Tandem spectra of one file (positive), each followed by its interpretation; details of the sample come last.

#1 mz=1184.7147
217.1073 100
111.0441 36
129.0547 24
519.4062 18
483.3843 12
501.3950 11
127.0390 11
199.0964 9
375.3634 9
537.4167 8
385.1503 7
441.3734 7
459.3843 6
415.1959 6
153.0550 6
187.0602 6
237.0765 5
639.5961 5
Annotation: Low-mass fragments fit 153.0550 C8H9O3+, 129.0547 C6H9O3+, 127.0390 C6H7O3+, 111.0441 C6H7O2+. Formula: undetermined. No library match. Observed at 522 s.

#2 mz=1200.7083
217.1072 100 C10H17O5+
535.3993 57
517.3890 48 C32H53O5+
111.0441 44 C6H7O2+
385.1491 35 C18H25O9+
129.0547 33 C6H9O3+
499.3787 31 C32H51O4+
187.0601 28 C8H11O5+
373.3470 25 C26H45O+
127.0391 22 C6H7O3+
481.3672 21 C32H49O3+
391.3571 18 C26H47O2+
389.3417 15 C26H45O2+
355.3360 12 C26H43+
457.3674 11 C30H49O3+
331.3356 10 C24H43+
349.3467 10 C24H45O+
518.3921 9
Annotation: Best ion formula, uncertain: C58H106NO24+. Another ion of the same compound would help confirm this. Observed at 468 s.

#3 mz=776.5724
133.0859 100 C6H13O3+
177.1118 18 C8H17O4+
123.0802 16 C8H11O+
121.1011 12 C9H13+
123.0413 12
131.0702 11 C6H11O3+
111.0801 10 C7H11O+
137.0960 8 C9H13O+
113.0595 7 C6H9O2+
109.1009 7 C8H13+
115.0754 6 C6H11O2+
715.7477 6
141.0908 6 C8H13O2+
139.0755 6 C8H11O2+
117.0908 6 C6H13O2+
181.9685 5
622.6415 5
553.1315 5
Annotation: Ion C38H82NO14+, likely [M+NH4]+ of C38H78O14; structure open. Likely class: Organooxygen compounds. A better scan would help confirm this. Observed at 463 s.
Ranked candidates for C38H78O14 [M+NH4]+: CCCCCCCCCCCCOCCOCCOCCOCCOCCOCCOCCOCCOCCOCCOCCOCCOCCO: 45%; none of these: 55%

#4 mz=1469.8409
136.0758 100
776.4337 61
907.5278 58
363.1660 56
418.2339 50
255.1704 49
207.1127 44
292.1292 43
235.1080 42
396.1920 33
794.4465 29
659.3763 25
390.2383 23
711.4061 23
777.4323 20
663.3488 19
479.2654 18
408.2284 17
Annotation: Low-mass fragments fit 136.0758 C8H10NO+. Commonly read as 136.0758 (tyrosine immonium), though other structures fit. Formula: undetermined. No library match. Observed at 433 s.

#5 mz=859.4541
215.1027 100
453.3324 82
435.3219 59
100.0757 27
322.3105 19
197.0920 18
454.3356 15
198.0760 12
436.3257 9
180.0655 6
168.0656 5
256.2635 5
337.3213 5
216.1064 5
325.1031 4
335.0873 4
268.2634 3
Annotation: Low-mass fragments fit 168.0656 C8H10NO3+, 100.0757 C5H10NO+. Formula: undetermined. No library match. Observed at 432 s.

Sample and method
Source: Chryseobacterium sp. OV705
Instrument: Q Exactive
Preparation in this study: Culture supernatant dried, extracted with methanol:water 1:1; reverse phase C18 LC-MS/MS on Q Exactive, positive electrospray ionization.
Sample metadata: strain: Chryseobacterium sp. OV705; method: C18 reverse phase, positive mode, Q Exactive; extract: methanol-water (1:1); medium: R2A; material: culture supernatant
Dataset: Populus trees 153 microbial isolates
Repository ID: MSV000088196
